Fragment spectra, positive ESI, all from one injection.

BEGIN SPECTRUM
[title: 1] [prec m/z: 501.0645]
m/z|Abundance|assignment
199.0214|9|C6H8NaO6+
303.0503|100|C15H11O7+
304.0533|22|
305.0562|3|
324.0243|3|
325.0313|58|C15H10NaO7+
326.0362|8|
327.0388|2|
340.9978|22|
341.9998|4|
343.0414|3|
359.0070|15|
360.0091|4|
374.9795|1|
377.0186|33|
378.0212|6|
379.0237|2|
381.0121|1|
395.0289|23|
396.0338|5|
419.0264|3|
501.0623|7|C21H18NaO13+ (precursor)
END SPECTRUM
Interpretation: Tentatively Quercetin-3-O-glucuronide, O=C(O)C1OC(Oc2c(-c3ccc(O)c(O)c3)oc3cc(O)cc(O)c3c2=O)C(O)C(O)C1O or a related isomer (C21H18O13, [M+Na]+). Likely class: Flavonoids. Elutes at 236 s.
Chance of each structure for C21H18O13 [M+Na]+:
  0.30 Quercetin-3-O-glucuronide, O=C(O)C1OC(Oc2c(-c3ccc(O)c(O)c3)oc3cc(O)cc(O)c3c2=O)C(O)C(O)C1O
  0.07 Hypolaetin 8-glucuronide, O=C(O)C1OC(Oc2c(O)cc(O)c3c(=O)cc(-c4ccc(O)c(O)c4)oc23)C(O)C(O)C1O
  0.05 O=C(O)C1OC(Oc2cc3oc(-c4ccc(O)c(O)c4)cc(=O)c3c(O)c2O)C(O)C(O)C1O
  0.58 not listed

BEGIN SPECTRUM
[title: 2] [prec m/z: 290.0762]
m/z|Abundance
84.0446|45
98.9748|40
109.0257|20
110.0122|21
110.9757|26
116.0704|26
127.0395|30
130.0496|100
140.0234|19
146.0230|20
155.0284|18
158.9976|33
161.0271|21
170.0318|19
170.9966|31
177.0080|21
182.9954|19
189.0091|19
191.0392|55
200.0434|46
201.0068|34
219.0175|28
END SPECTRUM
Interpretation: Precursor loses C6H12O6 to 110.0122. By mass alone: 130.0496 C5H8NO3+, 127.0395 C6H7O3+, 116.0704 C5H10NO2+, 84.0446 C4H6NO+. Possible markers: 84.0446 (glutamate or glutamine fragment). Elutes at 21 s.

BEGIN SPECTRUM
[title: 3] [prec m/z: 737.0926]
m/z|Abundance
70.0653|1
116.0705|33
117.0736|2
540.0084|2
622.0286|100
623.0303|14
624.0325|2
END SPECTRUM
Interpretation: Ranked ion formulas (unconfirmed): C22H30N2O24P+, score 0.13. By mass alone: 116.0705 C5H10NO2+. Elutes at 19 s.

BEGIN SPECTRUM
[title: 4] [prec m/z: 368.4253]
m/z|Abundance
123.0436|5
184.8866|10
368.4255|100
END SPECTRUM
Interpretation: Best ion formula, uncertain: C25H54N+. Elutes at 589 s.

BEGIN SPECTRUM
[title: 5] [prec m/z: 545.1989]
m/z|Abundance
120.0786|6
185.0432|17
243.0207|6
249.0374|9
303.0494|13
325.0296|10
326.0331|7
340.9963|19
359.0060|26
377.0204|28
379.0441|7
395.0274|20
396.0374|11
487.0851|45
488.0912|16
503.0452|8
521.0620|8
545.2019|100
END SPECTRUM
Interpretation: Best ion formula, uncertain: C26H34NaO11+. This scan alone may not settle the call. Much of the strong signal is not assigned to this ion. Elutes at 235 s.

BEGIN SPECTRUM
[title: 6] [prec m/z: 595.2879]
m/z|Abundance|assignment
95.0858|9|C7H11+
107.0828|8|
109.1003|9|C8H13+
121.1015|11|C9H13+
135.0012|5|
335.2586|100|C21H35O3+
336.2601|28|
END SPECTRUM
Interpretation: Tentatively the lipid LPI 18:3 (C27H47O12P, [M+H]+). Elutes at 375 s.

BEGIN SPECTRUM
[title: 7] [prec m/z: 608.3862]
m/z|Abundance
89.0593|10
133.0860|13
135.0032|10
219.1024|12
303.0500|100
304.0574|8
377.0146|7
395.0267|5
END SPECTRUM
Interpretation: Best ion formula, uncertain: C26H58NO14+. Elutes at 242 s.

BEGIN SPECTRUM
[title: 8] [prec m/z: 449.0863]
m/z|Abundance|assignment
123.0443|7|C7H7O2+
287.0531|11|
297.0402|100|C16H9O6+
298.0452|13|
311.0547|4|C17H11O6+
327.0511|10|
339.0654|4|
449.0863|18|C24H17O9+ (precursor)
END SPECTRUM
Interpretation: [M+H]+ of C24H16O9, probably Mururin A, O=c1cc2oc3cc4c(c5oc(O)cc(c2cc1O)c35)CC(O)C(c1ccc(O)c(O)c1)O4. Likely class: Flavonoids. Elutes at 278 s.
Chance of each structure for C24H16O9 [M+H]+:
  0.78 Mururin A, O=c1cc2oc3cc4c(c5oc(O)cc(c2cc1O)c35)CC(O)C(c1ccc(O)c(O)c1)O4
  0.22 not listed

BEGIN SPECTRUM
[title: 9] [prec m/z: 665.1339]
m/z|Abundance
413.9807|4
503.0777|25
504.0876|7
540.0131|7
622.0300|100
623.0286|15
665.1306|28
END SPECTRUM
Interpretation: The ion is C27H30NaO18+. This ion alone may not settle the call. Much of the strong signal is not assigned to this ion. Elutes at 225 s.

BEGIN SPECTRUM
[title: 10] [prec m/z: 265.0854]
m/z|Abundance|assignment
73.0286|10|C3H5O2+
74.9930|2|
77.0061|6|C2H5OS+
79.0013|1|
84.0440|36|C4H6NO+
90.0360|2|
98.9752|8|H3O4S+
102.0554|2|
110.9738|4|CH3O4S+
119.0160|100|C4H7O2S+
120.0171|5|
121.0093|4|
128.0227|2|
128.9862|3|
130.0489|12|C5H8NO3+
131.0527|2|
136.0588|6|
146.0266|2|
156.0634|2|
170.9944|2|
172.9748|2|
202.0534|3|
END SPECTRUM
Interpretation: [M+H]+ of C9H16N2O5S, probably Glutamyl-S-methylcysteine, CSCC(NC(=O)CCC(N)C(=O)O)C(=O)O. Likely class: Carboxylic acids and derivatives. Elutes at 22 s.
Chance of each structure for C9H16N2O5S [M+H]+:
  0.70 Glutamyl-S-methylcysteine, CSCC(NC(=O)CCC(N)C(=O)O)C(=O)O
  0.30 not listed

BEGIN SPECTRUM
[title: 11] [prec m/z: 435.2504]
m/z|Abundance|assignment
81.0698|6|C6H9+
95.0870|18|
97.1035|6|
98.9836|27|H4O4P+
105.0449|6|
109.1009|8|C8H13+
121.1014|9|C9H13+
123.1169|8|C9H15+
133.1007|14|C10H13+
137.1314|10|
147.1154|7|
149.1314|10|C11H17+
155.0119|16|
161.1326|7|C12H17+
173.0194|11|
173.1346|5|
175.1471|8|C13H19+
203.1801|5|C15H23+
245.2293|9|
263.2367|19|C18H31O+
337.2729|100|C21H37O3+ loss of H3PO4
338.2776|20|
END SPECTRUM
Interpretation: Tentatively the lipid LPA 18:2 (C21H39O7P, [M+H]+). Elutes at 428 s.

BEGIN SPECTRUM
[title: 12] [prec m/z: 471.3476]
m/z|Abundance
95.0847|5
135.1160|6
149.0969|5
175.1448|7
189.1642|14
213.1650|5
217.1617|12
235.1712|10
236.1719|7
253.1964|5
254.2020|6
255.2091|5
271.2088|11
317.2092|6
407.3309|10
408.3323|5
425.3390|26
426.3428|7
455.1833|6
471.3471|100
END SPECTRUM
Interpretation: The ion is C30H47O4+. This scan alone may not settle the call. Elutes at 434 s.

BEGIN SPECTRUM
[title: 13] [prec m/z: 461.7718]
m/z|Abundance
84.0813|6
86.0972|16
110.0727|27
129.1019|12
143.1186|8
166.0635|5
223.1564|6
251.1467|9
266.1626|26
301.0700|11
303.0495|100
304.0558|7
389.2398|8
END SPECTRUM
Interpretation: By mass alone: 129.1019 C6H13N2O+, 84.0813 C5H10N+. Elutes at 241 s.

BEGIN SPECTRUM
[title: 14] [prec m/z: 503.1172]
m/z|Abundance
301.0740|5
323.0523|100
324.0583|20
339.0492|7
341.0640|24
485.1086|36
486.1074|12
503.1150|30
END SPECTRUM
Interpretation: Ranked ion formulas (unconfirmed): C16H27N2O14S+, score 0.34. Precursor loses C6H10O5 to 341.0640, C6H12O6 to 323.0523. Elutes at 207 s.

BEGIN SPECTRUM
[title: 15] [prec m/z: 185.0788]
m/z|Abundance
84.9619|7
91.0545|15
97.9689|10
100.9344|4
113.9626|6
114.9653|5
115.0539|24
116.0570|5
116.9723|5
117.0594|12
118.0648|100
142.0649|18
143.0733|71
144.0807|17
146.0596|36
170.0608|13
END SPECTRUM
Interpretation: By mass alone: 118.0648 C8H8N+. Elutes at 81 s.

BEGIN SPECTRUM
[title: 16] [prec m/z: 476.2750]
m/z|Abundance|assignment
120.9666|11|
195.0028|12|C3H9NaO6P+
313.2752|45|
314.2738|8|
353.2650|6|C19H38NaO4+
433.2326|100|C19H39NaO7P+ loss of C2H5N
434.2363|30|
435.2419|6|
476.2819|5|
END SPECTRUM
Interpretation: Tentatively the lipid LPE 16:0 (C21H44NO7P, [M+Na]+). Elutes at 419 s.

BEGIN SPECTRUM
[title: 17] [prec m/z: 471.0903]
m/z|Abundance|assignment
135.0029|5|
185.0430|16|
287.0545|10|C15H11O6+
308.0290|68|C15H9NaO6+•
309.0376|61|C15H10NaO6+
310.0418|7|
325.0044|5|
379.0394|10|
471.0909|100|C21H20NaO11+ (precursor)
END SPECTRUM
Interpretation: [M+Na]+ of C21H20O11; probably Kaempferol-3-O-glucoside, O=c1c(OC2OC(CO)C(O)C(O)C2O)c(-c2ccc(O)cc2)oc2cc(O)cc(O)c12 or a near isomer. Likely class: Flavonoids. Elutes at 249 s.
Chance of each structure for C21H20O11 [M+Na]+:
  0.80 Kaempferol-3-O-glucoside, O=c1c(OC2OC(CO)C(O)C(O)C2O)c(-c2ccc(O)cc2)oc2cc(O)cc(O)c12
  0.04 kaempferol 3-O-glucofuranoside, O=c1c(OC2OC(C(O)CO)C(O)C2O)c(-c2ccc(O)cc2)oc2cc(O)cc(O)c12
  0.16 not listed

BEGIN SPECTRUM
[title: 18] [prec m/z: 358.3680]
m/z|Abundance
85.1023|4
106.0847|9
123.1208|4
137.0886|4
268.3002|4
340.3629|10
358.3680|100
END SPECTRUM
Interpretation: Best ion formula, uncertain: C22H48NO2+. Elutes at 468 s.

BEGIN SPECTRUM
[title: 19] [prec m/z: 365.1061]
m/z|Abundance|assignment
119.0502|7|
123.0434|16|C7H7O2+
124.0466|7|
128.0221|8|
136.0763|17|
137.0787|9|
145.0511|6|
155.0314|7|C5H8NaO4+
158.9955|9|
165.0549|10|C9H9O3+
166.0580|11|
182.0810|15|
183.0216|6|
183.0850|7|
184.0567|9|
185.0416|16|C6H10NaO5+
186.9692|10|
203.0527|89|C6H12NaO6+
204.0561|10|
231.0833|19|C8H16NaO6+
232.0874|8|
365.1040|100|C12H22NaO11+ (precursor)
END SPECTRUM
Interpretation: Best ion formula, uncertain: C12H22NaO11+. Likely class: Organooxygen compounds. Elutes at 20 s.

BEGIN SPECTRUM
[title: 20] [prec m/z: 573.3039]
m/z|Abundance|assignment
85.1005|2|
98.9859|5|
99.1189|2|
109.1016|3|
155.0100|19|C3H8O5P+
173.0196|2|
239.2402|2|
261.0370|4|
313.2742|100|C19H37O3+
314.2773|20|
315.2842|2|
317.0619|3|
335.0741|5|C9H20O11P+
393.2501|2|
END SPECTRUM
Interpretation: Probably LPI 16:0, C25H49O12P, as [M+H]+. Elutes at 410 s.

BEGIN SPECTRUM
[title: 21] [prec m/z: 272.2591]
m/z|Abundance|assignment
86.0607|9|C4H8NO+
88.0748|6|C4H10NO+
100.0751|32|C5H10NO+
102.0898|5|
106.0846|5|
118.0847|5|
254.2477|100|C16H32NO+ loss of H2O
255.2505|13|
256.2636|23|
272.2589|28|C16H34NO2+ (precursor)
END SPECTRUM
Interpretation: Likely formula C16H33NO2 ([M+H]+, ion C16H34NO2+). Elutes at 359 s.
Chance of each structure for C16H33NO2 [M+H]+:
  0.11 CCCCCCCCCCCCN1CCOC(O)C1 (in silico)
  0.89 not listed

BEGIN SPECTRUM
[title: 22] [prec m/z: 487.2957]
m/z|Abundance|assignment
263.0460|29|C13H12O4P+
311.2923|6|
319.1096|79|C17H20O4P+
320.1114|15|
375.1707|100|C21H28O4P+
376.1731|27|
431.2351|16|C25H36O4P+ loss of C4H8
END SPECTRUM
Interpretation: [M+H]+ of C29H43O4P; best candidate, uncertain: CC(C)(C)c1cc2c(c(C(C)(C)C)c1)OP(=O)(O)Oc1c(cc(C(C)(C)C)cc1C(C)(C)C)C2. Likely class: Organic phosphoric acids and derivatives. Elutes at 490 s.
Chance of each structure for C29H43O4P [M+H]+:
  0.53 CC(C)(C)c1cc2c(c(C(C)(C)C)c1)OP(=O)(O)Oc1c(cc(C(C)(C)C)cc1C(C)(C)C)C2
  0.04 CC(C)(C)c1ccc2c(C(C)(C)C)c1Cc1c(C(C)(C)C)ccc(c1C(C)(C)C)OP(=O)(O)O2
  0.04 COP1(=O)Oc2c(cc(C(C)(C)C)cc2C(C)(C)C)-c2cc(C(C)(C)C)cc(C(C)(C)C)c2O1
  0.04 CC(C)(C)c1cc2c(c(C(C)(C)C)c1)Cc1c(cc(C(C)(C)C)cc1C(C)(C)C)OP(=O)(O)O2
  0.35 not listed

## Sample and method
Source given for the study: food metagenome
Instrument: maXis
Preparation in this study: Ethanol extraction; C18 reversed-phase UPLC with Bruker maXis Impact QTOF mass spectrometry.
Run details: material: food; method: C18 RP-UPLC, Bruker maXis Impact QTOF; extract: ethanol
Study: ONR - Human Diet - QTOF
